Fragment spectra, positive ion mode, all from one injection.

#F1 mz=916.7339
916.7337 -> I=999 [precursor]
342.2401 -> I=246 [C20H33NNaO2+]
660.4952 -> I=118 [C41H67NNaO4+]
636.4947 -> I=75 [C39H67NNaO4+]
81.0699 -> I=64 [C6H9+]
95.0855 -> I=62 [C7H11+]
109.1012 -> I=43 [C8H13+]
67.0543 -> I=40 [C5H7+]
69.0699 -> I=36 [C5H9+]
661.4987 -> I=35
343.2448 -> I=35
83.0855 -> I=32 [C6H11+]
93.0699 -> I=25 [C7H9+]
85.1012 -> I=25 [C6H13+]
575.4999 -> I=22 [C35H68NaO4+]
302.2483 -> I=22 [C20H32NO+]
71.0856 -> I=22 [C5H11+]
121.1010 -> I=21
107.0856 -> I=18 [C8H11+]
637.4971 -> I=12
617.5141 -> I=11 [C39H69O5+]
123.1171 -> I=10 [C9H15+]
97.1012 -> I=10 [C7H13+]
135.1168 -> I=9
662.5085 -> I=9
597.4826 -> I=9
634.4821 -> I=9
577.5208 -> I=9
119.0853 -> I=8
133.1007 -> I=8
109.0651 -> I=8
277.2182 -> I=7
79.0541 -> I=7
149.1318 -> I=6
131.0858 -> I=6
395.2628 -> I=6
Which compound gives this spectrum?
Ion formula probably C57H99NNaO6+. It comes off at 644 s.

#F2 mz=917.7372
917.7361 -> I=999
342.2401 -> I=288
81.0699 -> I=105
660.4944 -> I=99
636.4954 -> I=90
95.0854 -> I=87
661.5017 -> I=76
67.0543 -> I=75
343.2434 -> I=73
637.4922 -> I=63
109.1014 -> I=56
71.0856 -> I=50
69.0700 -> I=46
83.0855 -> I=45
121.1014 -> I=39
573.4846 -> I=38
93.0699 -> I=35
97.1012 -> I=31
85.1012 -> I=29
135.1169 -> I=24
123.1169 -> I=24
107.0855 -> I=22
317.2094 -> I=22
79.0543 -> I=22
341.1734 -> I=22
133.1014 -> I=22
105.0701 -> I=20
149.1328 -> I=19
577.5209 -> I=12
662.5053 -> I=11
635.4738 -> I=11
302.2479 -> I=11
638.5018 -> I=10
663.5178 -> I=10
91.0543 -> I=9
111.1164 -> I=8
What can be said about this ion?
Ion formula probably C57H99NNaO6+. What was isolated is the M+1 isotope of that ion. It comes off at 655 s.

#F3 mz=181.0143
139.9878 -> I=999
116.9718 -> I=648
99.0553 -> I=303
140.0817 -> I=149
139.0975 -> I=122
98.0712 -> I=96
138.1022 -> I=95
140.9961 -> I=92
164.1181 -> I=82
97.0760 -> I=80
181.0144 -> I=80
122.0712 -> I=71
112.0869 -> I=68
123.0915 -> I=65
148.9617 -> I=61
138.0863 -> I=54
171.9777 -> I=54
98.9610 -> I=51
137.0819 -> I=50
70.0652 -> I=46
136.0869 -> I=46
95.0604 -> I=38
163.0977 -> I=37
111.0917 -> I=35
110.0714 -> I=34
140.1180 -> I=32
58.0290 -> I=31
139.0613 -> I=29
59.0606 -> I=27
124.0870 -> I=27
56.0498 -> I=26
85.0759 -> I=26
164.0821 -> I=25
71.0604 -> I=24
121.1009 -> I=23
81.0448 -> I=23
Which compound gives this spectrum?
Probably not a sample metabolite as such: nickel adduct ion, NiC6H9N3+. It comes off at 624 s.

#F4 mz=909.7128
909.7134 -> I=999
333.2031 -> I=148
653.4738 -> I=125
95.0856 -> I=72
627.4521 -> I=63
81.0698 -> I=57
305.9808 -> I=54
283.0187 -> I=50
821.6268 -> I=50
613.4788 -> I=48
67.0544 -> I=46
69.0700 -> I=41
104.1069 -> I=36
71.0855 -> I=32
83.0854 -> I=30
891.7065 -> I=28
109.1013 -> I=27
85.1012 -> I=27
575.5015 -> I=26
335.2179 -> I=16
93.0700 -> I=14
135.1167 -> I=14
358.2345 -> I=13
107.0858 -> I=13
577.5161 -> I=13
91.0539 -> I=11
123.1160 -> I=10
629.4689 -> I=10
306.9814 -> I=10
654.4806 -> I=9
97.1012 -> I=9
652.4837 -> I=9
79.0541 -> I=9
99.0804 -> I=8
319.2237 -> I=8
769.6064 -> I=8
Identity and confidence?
Low-mass fragments fit 135.1167 C10H15+, 109.1013 C8H13+, 107.0858 C8H11+, 104.1069 C5H14NO+, 99.0804 C6H11O+, 97.1012 C7H13+, 95.0856 C7H11+, 93.0700 C7H9+, 91.0539 C7H7+, 85.1012 C6H13+, 83.0854 C6H11+, 81.0698 C6H9+, 79.0541 C6H7+, 71.0855 C5H11+, 69.0700 C5H9+, 67.0544 C5H7+. Possible markers: 104.1069 (choline). No confident formula. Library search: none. It comes off at 667 s.

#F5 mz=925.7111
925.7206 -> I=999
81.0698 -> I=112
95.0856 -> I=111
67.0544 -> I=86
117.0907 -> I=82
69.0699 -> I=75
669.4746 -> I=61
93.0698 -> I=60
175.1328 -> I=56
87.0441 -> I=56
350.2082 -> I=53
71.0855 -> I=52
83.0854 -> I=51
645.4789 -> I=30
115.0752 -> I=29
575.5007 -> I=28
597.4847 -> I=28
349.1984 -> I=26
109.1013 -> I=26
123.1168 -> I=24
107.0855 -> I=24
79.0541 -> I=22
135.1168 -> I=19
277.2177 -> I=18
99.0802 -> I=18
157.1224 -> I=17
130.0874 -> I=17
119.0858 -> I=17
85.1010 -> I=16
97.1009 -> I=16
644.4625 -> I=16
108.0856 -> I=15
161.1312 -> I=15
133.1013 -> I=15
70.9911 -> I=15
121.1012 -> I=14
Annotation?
Low-mass fragments fit 157.1224 C9H17O2+, 135.1168 C10H15+, 133.1013 C10H13+, 123.1168 C9H15+, 119.0858 C9H11+, 117.0907 C6H13O2+, 115.0752 C6H11O2+, 109.1013 C8H13+, 107.0855 C8H11+, 99.0802 C6H11O+, 97.1009 C7H13+, 95.0856 C7H11+, 93.0698 C7H9+, 87.0441 C4H7O2+, 85.1010 C6H13+, 83.0854 C6H11+, 81.0698 C6H9+, 79.0541 C6H7+, 71.0855 C5H11+, 69.0699 C5H9+, 67.0544 C5H7+. No confident formula. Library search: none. It comes off at 636 s.

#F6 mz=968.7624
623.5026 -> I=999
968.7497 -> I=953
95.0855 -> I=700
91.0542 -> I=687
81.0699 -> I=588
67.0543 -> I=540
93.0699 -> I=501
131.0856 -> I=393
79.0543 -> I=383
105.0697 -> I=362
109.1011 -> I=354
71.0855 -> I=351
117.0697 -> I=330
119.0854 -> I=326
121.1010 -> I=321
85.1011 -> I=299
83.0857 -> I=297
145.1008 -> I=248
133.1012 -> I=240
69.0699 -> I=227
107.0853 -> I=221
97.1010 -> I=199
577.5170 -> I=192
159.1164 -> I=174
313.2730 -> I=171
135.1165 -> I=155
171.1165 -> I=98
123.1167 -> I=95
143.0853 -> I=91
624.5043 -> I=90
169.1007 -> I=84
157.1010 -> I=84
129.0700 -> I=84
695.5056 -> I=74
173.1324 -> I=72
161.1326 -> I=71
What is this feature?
Low-mass fragments fit 173.1324 C13H17+, 171.1165 C13H15+, 169.1007 C13H13+, 161.1326 C12H17+, 159.1164 C12H15+, 157.1010 C12H13+, 145.1008 C11H13+, 143.0853 C11H11+, 135.1165 C10H15+, 133.1012 C10H13+, 131.0856 C10H11+, 129.0700 C10H9+, 123.1167 C9H15+, 119.0854 C9H11+, 117.0697 C9H9+, 109.1011 C8H13+, 107.0853 C8H11+, 105.0697 C8H9+, 97.1010 C7H13+, 95.0855 C7H11+, 93.0699 C7H9+, 91.0542 C7H7+, 85.1011 C6H13+, 83.0857 C6H11+, 81.0699 C6H9+, 79.0543 C6H7+, 71.0855 C5H11+, 69.0699 C5H9+, 67.0543 C5H7+. Possible markers: 91.0542 (benzyl or tropylium). No confident formula. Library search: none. It comes off at 612 s.

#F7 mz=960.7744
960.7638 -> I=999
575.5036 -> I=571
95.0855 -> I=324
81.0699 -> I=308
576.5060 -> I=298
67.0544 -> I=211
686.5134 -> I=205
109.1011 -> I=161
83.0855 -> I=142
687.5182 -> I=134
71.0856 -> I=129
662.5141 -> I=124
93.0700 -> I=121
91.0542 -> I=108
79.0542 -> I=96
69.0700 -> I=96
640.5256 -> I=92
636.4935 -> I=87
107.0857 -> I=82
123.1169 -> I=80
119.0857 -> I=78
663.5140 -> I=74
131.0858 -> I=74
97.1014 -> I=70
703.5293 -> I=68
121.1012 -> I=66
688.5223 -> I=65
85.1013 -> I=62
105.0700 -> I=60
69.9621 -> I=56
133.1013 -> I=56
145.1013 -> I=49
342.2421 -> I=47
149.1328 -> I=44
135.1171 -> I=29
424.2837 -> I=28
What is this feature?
Low-mass fragments fit 149.1328 C11H17+, 145.1013 C11H13+, 135.1171 C10H15+, 133.1013 C10H13+, 131.0858 C10H11+, 123.1169 C9H15+, 119.0857 C9H11+, 109.1011 C8H13+, 107.0857 C8H11+, 105.0700 C8H9+, 97.1014 C7H13+, 95.0855 C7H11+, 93.0700 C7H9+, 91.0542 C7H7+, 85.1013 C6H13+, 83.0855 C6H11+, 81.0699 C6H9+, 79.0542 C6H7+, 71.0856 C5H11+, 69.0700 C5H9+, 67.0544 C5H7+. Possible markers: 91.0542 (benzyl or tropylium). No confident formula. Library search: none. It comes off at 612 s.

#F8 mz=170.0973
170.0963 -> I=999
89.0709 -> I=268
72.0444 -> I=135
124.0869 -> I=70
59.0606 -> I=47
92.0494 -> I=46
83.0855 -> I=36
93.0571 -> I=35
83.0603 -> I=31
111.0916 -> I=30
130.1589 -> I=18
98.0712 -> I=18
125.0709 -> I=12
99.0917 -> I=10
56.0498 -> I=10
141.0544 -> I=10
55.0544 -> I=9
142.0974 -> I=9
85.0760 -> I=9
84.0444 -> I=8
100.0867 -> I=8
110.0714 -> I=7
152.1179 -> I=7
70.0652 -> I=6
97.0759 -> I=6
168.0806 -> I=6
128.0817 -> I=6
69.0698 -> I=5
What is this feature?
Ion formula probably C12H12N+. It comes off at 626 s.

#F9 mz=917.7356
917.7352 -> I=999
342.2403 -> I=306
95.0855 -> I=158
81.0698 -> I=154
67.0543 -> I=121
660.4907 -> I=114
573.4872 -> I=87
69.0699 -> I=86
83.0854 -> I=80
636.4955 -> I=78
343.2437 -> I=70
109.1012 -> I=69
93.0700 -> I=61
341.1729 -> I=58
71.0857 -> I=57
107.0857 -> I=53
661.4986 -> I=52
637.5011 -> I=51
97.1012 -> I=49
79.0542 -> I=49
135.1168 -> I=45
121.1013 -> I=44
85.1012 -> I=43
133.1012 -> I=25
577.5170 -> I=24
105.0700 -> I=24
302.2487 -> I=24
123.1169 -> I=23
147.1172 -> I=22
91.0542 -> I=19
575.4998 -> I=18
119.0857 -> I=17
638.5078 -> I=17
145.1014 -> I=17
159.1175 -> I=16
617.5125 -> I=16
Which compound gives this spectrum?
Ion formula probably C57H99NNaO6+. What was isolated is the M+1 isotope of that ion. It comes off at 632 s.

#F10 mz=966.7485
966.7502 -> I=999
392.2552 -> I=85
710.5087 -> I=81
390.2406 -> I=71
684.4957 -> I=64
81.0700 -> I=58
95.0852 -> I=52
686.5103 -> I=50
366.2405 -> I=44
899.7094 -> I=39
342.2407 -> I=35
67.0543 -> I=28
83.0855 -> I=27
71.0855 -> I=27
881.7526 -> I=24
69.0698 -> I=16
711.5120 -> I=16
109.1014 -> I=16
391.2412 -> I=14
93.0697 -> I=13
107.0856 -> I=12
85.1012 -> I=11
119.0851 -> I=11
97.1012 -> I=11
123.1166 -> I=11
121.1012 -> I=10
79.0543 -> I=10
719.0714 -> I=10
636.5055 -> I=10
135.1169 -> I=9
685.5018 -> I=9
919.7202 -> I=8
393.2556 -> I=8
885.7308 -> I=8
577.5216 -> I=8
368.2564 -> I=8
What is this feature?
Low-mass fragments fit 135.1169 C10H15+, 123.1166 C9H15+, 119.0851 C9H11+, 109.1014 C8H13+, 107.0856 C8H11+, 97.1012 C7H13+, 95.0852 C7H11+, 93.0697 C7H9+, 85.1012 C6H13+, 83.0855 C6H11+, 81.0700 C6H9+, 79.0543 C6H7+, 71.0855 C5H11+, 69.0698 C5H9+, 67.0543 C5H7+. No confident formula. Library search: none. It comes off at 684 s.

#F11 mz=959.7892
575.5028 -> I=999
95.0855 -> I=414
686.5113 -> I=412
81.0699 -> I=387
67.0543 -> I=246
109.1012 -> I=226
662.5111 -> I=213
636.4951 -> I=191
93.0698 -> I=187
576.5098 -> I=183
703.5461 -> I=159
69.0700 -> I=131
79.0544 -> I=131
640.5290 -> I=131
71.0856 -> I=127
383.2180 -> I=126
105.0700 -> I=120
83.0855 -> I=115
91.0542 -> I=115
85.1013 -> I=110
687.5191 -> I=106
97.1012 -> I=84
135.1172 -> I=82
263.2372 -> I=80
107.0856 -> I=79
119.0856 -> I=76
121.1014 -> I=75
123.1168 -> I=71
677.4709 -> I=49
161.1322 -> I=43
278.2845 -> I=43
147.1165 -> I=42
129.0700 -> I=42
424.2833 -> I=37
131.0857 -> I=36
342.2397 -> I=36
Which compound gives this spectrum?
Low-mass fragments fit 135.1172 C10H15+, 123.1168 C9H15+, 119.0856 C9H11+, 109.1012 C8H13+, 107.0856 C8H11+, 105.0700 C8H9+, 97.1012 C7H13+, 95.0855 C7H11+, 93.0698 C7H9+, 91.0542 C7H7+, 85.1013 C6H13+, 83.0855 C6H11+, 81.0699 C6H9+, 79.0544 C6H7+, 71.0856 C5H11+, 69.0700 C5H9+, 67.0543 C5H7+. No confident formula. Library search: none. It comes off at 632 s.

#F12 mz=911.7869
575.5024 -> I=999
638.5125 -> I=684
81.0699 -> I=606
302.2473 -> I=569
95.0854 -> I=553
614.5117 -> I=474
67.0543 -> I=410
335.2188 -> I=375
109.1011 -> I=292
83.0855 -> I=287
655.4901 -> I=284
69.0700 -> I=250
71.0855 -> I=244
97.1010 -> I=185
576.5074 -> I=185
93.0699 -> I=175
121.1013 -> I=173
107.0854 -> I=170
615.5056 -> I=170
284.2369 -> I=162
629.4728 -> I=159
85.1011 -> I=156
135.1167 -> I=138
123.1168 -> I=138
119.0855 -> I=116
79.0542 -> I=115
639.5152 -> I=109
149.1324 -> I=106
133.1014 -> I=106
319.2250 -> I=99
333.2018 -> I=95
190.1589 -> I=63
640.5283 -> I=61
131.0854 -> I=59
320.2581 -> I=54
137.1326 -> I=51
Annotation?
Low-mass fragments fit 149.1324 C11H17+, 137.1326 C10H17+, 135.1167 C10H15+, 133.1014 C10H13+, 131.0854 C10H11+, 123.1168 C9H15+, 119.0855 C9H11+, 109.1011 C8H13+, 107.0854 C8H11+, 97.1010 C7H13+, 95.0854 C7H11+, 93.0699 C7H9+, 85.1011 C6H13+, 83.0855 C6H11+, 81.0699 C6H9+, 79.0542 C6H7+, 71.0855 C5H11+, 69.0700 C5H9+, 67.0543 C5H7+. No confident formula. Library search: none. It comes off at 659 s.

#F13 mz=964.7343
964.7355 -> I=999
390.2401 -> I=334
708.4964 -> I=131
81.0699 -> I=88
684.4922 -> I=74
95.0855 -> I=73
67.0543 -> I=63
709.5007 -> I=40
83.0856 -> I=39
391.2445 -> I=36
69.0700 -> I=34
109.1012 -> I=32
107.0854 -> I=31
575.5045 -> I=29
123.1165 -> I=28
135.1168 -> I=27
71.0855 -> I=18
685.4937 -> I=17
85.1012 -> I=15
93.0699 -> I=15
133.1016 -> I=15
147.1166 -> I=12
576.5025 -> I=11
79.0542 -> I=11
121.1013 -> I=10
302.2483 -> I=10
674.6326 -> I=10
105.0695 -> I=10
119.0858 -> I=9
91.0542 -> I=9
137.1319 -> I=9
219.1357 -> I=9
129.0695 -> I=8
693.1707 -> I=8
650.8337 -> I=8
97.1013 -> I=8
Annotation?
Low-mass fragments fit 135.1168 C10H15+, 123.1165 C9H15+, 109.1012 C8H13+, 107.0854 C8H11+, 95.0855 C7H11+, 83.0856 C6H11+, 81.0699 C6H9+, 71.0855 C5H11+, 69.0700 C5H9+, 67.0543 C5H7+. No confident formula. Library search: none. It comes off at 636 s.

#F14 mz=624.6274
624.6288 -> I=999 [precursor]
311.2942 -> I=717 [C20H39O2+]
340.3571 -> I=659 [C22H46NO+]
88.0756 -> I=106 [C4H10NO+]
341.3609 -> I=81
283.2635 -> I=79 [C18H35O2+]
358.3695 -> I=77
57.0702 -> I=66 [C4H9+]
312.2978 -> I=64
71.0856 -> I=59 [C5H11+]
102.0912 -> I=35 [C5H12NO+]
297.2801 -> I=34
95.0855 -> I=28
81.0700 -> I=25
264.2688 -> I=19
594.7965 -> I=16
67.0545 -> I=16
408.8931 -> I=16
487.5755 -> I=16
109.1015 -> I=15
211.8867 -> I=15
Which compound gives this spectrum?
Tentatively 2-[2-hydroxyethyl(octadecyl)amino]ethyl octadecanoate, CCCCCCCCCCCCCCCCCCN(CCO)CCOC(=O)CCCCCCCCCCCCCCCCC or a related isomer (C40H81NO3, [M+H]+). It comes off at 612 s.
Chance of each structure for C40H81NO3 [M+H]+: 2-[2-hydroxyethyl(octadecyl)amino]ethyl octadecanoate, CCCCCCCCCCCCCCCCCCN(CCO)CCOC(=O)CCCCCCCCCCCCCCCCC: 70%; other: 30%

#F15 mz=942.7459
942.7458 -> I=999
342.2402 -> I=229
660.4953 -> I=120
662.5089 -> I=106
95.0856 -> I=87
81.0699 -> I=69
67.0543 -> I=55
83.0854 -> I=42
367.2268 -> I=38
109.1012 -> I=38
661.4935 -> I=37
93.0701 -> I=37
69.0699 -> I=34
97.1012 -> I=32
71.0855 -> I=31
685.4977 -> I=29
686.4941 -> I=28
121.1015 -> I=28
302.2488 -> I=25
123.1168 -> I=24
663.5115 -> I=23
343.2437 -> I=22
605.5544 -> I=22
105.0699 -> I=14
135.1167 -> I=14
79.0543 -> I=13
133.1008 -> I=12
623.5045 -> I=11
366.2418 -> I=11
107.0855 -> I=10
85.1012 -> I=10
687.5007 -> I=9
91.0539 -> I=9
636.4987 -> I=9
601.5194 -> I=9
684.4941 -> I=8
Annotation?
Low-mass fragments fit 135.1167 C10H15+, 133.1008 C10H13+, 123.1168 C9H15+, 109.1012 C8H13+, 105.0699 C8H9+, 97.1012 C7H13+, 95.0856 C7H11+, 93.0701 C7H9+, 83.0854 C6H11+, 81.0699 C6H9+, 79.0543 C6H7+, 71.0855 C5H11+, 69.0699 C5H9+, 67.0543 C5H7+. No confident formula. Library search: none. It comes off at 681 s.

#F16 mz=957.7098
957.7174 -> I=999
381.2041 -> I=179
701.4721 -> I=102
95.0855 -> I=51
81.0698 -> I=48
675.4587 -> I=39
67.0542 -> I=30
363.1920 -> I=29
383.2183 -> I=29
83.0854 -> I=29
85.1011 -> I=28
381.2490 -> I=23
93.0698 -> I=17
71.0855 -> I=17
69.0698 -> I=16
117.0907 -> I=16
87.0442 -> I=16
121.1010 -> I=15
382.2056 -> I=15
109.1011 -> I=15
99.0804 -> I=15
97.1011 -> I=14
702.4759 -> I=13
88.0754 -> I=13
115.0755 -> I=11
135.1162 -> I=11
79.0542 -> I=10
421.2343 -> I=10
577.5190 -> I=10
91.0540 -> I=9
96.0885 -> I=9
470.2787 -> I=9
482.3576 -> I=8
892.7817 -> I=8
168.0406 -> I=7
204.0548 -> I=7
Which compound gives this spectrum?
Low-mass fragments fit 135.1162 C10H15+, 117.0907 C6H13O2+, 115.0755 C6H11O2+, 109.1011 C8H13+, 99.0804 C6H11O+, 97.1011 C7H13+, 95.0855 C7H11+, 93.0698 C7H9+, 91.0540 C7H7+, 88.0754 C4H10NO+, 87.0442 C4H7O2+, 85.1011 C6H13+, 83.0854 C6H11+, 81.0698 C6H9+, 79.0542 C6H7+, 71.0855 C5H11+, 69.0698 C5H9+, 67.0542 C5H7+. No confident formula. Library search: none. It comes off at 669 s.

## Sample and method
Mass spectrometer: Q Exactive
Run type: blank
Method: C18 positive ESI Q Exactive Plus
Dataset: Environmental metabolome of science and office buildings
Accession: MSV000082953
